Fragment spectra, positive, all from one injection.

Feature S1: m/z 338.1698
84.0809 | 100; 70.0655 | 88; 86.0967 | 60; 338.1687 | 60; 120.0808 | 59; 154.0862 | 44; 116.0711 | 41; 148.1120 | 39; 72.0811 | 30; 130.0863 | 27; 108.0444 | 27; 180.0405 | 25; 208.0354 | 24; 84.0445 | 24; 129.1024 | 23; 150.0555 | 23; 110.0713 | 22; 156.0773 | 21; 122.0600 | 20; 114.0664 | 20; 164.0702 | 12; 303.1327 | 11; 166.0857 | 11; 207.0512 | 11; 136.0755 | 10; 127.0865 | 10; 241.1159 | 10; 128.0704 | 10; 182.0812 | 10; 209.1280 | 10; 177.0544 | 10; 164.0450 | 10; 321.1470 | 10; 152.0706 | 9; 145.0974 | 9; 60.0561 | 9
Precursor loses H2O + NH3 to 303.1327. Likely formula C16H23N3O5 ([M+H]+, ion C16H24N3O5+). This scan alone may not settle the call. Confidence 0.85. Observed at 91 s.
Possible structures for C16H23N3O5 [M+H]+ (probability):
  Thr-Ala-Phe, CC(NC(=O)C(N)C(C)O)C(=O)NC(Cc1ccccc1)C(=O)O, p=0.15
  Ala-Thr-Phe, CC(N)C(=O)NC(C(=O)NC(Cc1ccccc1)C(=O)O)C(C)O, p=0.09
  something else, p=0.76

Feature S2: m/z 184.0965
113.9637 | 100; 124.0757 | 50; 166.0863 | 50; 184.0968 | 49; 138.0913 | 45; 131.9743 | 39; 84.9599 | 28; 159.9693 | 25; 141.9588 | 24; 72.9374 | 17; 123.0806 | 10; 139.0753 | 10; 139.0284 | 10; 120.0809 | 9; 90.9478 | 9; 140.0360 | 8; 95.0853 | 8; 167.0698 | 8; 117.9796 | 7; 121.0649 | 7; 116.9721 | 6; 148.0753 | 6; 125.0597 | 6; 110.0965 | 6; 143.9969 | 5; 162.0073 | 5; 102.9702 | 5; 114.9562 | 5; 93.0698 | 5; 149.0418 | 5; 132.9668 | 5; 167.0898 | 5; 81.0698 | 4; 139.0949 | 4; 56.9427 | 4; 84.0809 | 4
Precursor loses H2O to 166.0863, CH2O2 to 138.0913, C2H4O2 to 124.0757. Likely formula C9H13NO3 ([M+H]+, ion C9H14NO3+). Some main peaks are unassigned, so the spectrum may be mixed. Observed at 93 s.

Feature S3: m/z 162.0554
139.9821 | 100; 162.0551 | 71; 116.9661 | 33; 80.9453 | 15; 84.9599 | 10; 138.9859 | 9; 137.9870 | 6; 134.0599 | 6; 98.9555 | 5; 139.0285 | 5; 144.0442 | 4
The ion is C9H8NO2+. May be an in-source fragment. Some main peaks are unassigned, so the spectrum may be mixed. Observed at 93 s.

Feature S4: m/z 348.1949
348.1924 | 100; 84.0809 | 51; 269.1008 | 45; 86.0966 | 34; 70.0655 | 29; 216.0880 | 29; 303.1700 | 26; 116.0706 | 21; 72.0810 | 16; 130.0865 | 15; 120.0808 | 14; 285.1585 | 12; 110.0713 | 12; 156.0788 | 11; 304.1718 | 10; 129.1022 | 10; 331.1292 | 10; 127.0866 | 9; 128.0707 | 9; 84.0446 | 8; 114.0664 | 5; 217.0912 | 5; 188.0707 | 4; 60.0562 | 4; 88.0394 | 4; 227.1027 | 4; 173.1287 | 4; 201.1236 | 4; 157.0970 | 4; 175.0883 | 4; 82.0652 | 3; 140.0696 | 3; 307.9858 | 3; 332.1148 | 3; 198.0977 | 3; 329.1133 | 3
By mass alone: 130.0865 C6H12NO2+, 120.0808 C8H10N+, 116.0706 C5H10NO2+, 86.0966 C5H12N+, 84.0809 C5H10N+, 84.0446 C4H6NO+, 72.0810 C4H10N+, 70.0655 C4H8N+. No confident formula. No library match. Observed at 92 s.

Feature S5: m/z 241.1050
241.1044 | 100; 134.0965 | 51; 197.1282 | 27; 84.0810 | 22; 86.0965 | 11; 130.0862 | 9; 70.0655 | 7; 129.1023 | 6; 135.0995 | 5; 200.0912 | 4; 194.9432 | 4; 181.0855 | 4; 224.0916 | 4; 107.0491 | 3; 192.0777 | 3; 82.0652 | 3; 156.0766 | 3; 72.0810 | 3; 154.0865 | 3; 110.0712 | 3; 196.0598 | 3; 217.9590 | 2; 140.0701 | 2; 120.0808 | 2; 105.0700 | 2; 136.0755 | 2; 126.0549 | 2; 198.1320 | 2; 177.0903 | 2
By mass alone: 156.0766 C6H10N3O2+, 134.0965 C9H12N+, 86.0965 C5H12N+, 84.0810 C5H10N+, 82.0652 C5H8N+, 72.0810 C4H10N+, 70.0655 C4H8N+. No confident formula. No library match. Observed at 92 s.

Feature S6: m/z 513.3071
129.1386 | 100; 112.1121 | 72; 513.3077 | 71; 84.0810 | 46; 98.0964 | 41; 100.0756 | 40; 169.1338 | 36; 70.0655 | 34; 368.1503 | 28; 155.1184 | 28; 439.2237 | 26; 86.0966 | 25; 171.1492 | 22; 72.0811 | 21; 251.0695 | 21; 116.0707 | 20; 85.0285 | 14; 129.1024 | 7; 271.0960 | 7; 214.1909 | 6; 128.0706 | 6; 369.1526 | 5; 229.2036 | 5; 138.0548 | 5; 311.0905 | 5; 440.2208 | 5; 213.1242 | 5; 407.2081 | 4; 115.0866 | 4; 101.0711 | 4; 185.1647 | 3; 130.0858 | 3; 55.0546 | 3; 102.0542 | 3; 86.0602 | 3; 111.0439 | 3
By mass alone: 169.1338 C9H17N2O+, 155.1184 C8H15N2O+, 129.1386 C7H17N2+, 112.1121 C7H14N+, 98.0964 C6H12N+, 86.0966 C5H12N+, 84.0810 C5H10N+, 70.0655 C4H8N+. No confident formula. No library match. Observed at 93 s.

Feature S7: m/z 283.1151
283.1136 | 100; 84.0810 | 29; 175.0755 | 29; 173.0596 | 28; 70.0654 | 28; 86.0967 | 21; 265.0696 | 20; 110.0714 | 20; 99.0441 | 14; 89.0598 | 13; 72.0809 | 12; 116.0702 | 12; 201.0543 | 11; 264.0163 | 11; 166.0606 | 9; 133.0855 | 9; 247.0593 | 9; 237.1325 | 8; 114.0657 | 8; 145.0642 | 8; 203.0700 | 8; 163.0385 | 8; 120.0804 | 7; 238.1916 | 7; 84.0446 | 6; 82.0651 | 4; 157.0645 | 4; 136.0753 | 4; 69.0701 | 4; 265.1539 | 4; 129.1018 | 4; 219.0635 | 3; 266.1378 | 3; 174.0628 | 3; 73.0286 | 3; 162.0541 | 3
By mass alone: 120.0804 C8H10N+, 116.0702 C5H10NO2+, 114.0657 C4H8N3O+, 89.0598 C4H9O2+, 86.0967 C5H12N+, 84.0810 C5H10N+, 72.0809 C4H10N+, 70.0654 C4H8N+. No confident formula. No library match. Observed at 95 s.

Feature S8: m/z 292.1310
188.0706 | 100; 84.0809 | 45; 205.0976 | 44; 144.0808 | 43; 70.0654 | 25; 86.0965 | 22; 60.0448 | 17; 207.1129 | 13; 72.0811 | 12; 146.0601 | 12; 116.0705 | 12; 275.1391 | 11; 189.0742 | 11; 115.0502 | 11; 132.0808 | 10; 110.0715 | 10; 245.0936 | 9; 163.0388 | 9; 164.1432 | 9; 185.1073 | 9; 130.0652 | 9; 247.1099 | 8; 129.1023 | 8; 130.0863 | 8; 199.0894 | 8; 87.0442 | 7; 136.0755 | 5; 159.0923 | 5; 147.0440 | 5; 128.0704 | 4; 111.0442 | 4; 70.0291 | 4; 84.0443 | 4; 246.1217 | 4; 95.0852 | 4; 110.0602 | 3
Likely NC(CO)C(=O)NC(Cc1c[nH]c2ccccc12)C(=O)O or a close isomer (C14H17N3O4, [M+H]+). Class: Carboxylic acids and derivatives. Confidence 0.71. Observed at 91 s.
Possible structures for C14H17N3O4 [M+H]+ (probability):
  NC(CO)C(=O)NC(Cc1c[nH]c2ccccc12)C(=O)O, p=0.71
  something else, p=0.29

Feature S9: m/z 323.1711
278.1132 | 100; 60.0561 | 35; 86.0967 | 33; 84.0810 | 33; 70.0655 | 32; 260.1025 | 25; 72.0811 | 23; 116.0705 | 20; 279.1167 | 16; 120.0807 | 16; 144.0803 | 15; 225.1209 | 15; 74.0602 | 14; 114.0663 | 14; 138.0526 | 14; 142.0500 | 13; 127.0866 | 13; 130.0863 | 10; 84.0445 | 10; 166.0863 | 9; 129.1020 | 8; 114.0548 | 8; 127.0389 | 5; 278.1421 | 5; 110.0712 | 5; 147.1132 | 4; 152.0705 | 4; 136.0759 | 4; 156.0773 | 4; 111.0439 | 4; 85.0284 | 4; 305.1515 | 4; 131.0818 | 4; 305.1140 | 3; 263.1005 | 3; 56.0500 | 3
Precursor loses C2H7N to 278.1132. Likely formula C15H22N4O4 ([M+H]+, ion C15H23N4O4+). Class: Cinnamic acids and derivatives. This scan alone may not settle the call. Confidence 0.85. Observed at 91 s.

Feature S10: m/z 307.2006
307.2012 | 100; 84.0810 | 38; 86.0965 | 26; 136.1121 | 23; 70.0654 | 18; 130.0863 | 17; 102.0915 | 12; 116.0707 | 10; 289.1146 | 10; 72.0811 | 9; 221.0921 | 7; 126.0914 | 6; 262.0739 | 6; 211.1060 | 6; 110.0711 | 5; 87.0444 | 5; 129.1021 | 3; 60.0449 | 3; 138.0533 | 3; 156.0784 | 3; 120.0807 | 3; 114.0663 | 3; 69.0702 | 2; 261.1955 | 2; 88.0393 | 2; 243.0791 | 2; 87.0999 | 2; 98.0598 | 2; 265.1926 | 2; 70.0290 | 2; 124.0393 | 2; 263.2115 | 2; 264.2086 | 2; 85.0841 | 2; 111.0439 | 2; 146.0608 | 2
Likely formula C17H26N2O3 ([M+H]+, ion C17H27N2O3+). Confidence 0.79. Observed at 90 s.
Possible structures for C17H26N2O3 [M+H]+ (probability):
  CC(=O)NC(CCCCNCCCc1ccccc1)C(=O)O (in silico), p=0.15
  something else, p=0.85

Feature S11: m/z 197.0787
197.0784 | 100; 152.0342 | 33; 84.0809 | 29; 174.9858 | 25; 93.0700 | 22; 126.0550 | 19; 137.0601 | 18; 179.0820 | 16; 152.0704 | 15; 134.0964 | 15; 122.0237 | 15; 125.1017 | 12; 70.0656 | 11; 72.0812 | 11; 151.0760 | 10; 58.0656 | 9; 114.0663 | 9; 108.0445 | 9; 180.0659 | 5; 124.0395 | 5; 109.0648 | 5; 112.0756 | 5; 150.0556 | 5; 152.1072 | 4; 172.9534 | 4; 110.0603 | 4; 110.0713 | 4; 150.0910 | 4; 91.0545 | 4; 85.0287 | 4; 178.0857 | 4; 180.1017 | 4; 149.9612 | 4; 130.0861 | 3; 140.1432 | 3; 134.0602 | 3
By mass alone: 124.0395 C6H6NO2+, 85.0287 C4H5O2+, 58.0656 C3H8N+. No confident formula. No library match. Observed at 95 s.

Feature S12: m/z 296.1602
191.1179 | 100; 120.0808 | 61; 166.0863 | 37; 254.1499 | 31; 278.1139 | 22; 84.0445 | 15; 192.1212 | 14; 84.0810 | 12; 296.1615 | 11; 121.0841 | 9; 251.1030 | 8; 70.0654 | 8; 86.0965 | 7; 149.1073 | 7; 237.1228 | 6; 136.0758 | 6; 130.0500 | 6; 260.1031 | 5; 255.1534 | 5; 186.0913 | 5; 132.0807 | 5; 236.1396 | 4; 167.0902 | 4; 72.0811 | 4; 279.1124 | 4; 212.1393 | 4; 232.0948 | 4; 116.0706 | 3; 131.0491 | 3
Precursor loses C2H2O to 254.1499. Assigned ions: 191.1179 C11H15N2O+, 166.0863 C9H12NO2+, 120.0808 C8H10N+. Likely formula C14H18N2O4 ([M+NH4]+, ion C14H22N3O4+). Confidence 0.86. Observed at 92 s.
Possible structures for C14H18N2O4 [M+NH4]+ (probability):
  2-(2-acetamidopropanoylamino)-3-phenylpropanoic acid, CC(=O)NC(C)C(=O)NC(Cc1ccccc1)C(=O)O, p=0.10
  something else, p=0.90

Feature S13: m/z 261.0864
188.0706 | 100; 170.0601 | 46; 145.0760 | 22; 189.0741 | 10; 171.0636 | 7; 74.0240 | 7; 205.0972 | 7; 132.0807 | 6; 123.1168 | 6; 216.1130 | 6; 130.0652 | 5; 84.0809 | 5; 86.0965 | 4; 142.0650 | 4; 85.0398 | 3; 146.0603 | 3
Fragment formulas: 188.0706 C11H10NO2+, 170.0601 C11H8NO+, 145.0760 C9H9N2+, 74.0240 C2H4NO2+. Likely formula C13H12N2O4 ([M+H]+, ion C13H13N2O4+). Confidence 0.80. Observed at 95 s.
Possible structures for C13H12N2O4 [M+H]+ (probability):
  O=C(O)C1Cc2c([nH]c3ccccc23)C(C(=O)O)N1, p=0.20
  O=CC(=O)NC(Cc1c[nH]c2ccccc12)C(=O)O (in silico), p=0.13
  something else, p=0.67

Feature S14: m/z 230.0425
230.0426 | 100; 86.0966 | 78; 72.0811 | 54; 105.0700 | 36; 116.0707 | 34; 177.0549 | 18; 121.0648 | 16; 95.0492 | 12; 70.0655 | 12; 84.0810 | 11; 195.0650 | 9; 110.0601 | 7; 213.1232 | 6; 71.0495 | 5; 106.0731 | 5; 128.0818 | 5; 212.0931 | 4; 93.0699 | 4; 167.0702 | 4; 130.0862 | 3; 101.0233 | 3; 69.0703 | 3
Best ion formula, uncertain: C10H9NNaO4+. This ion alone may not settle the call. Observed at 93 s.

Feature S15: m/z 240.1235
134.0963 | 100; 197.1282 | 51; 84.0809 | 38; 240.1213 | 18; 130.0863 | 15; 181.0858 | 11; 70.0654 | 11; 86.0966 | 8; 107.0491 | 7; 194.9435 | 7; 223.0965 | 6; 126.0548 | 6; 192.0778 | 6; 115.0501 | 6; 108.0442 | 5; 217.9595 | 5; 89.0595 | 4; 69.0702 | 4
Best ion formula, uncertain: C12H18NO4+. This scan alone may not settle the call. Confidence 0.84. Observed at 90 s.
Possible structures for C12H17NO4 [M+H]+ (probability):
  CCc1c(O)c(=O)ccn1CCCCC(=O)O (in silico), p=0.13
  something else, p=0.87

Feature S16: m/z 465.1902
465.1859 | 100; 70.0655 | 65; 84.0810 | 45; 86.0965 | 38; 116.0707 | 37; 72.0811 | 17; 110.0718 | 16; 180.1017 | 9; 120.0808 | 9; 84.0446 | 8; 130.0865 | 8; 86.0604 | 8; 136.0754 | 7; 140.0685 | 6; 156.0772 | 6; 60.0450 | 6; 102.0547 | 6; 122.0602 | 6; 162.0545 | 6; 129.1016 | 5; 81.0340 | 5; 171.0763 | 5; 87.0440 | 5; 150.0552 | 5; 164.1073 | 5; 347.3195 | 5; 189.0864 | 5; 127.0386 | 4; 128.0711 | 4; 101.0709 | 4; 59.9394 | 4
By mass alone: 130.0865 C6H12NO2+, 120.0808 C8H10N+, 116.0707 C5H10NO2+, 86.0965 C5H12N+, 84.0810 C5H10N+, 84.0446 C4H6NO+, 72.0811 C4H10N+, 70.0655 C4H8N+. No confident formula. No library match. Observed at 94 s.

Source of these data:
Organism or sample type: Mus musculus
Instrument: Q Exactive
Study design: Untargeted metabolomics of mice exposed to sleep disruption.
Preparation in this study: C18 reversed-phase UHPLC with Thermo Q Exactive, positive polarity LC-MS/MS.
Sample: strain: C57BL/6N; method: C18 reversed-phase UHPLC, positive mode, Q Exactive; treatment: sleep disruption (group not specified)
Title: ONR MouseStudy
Repository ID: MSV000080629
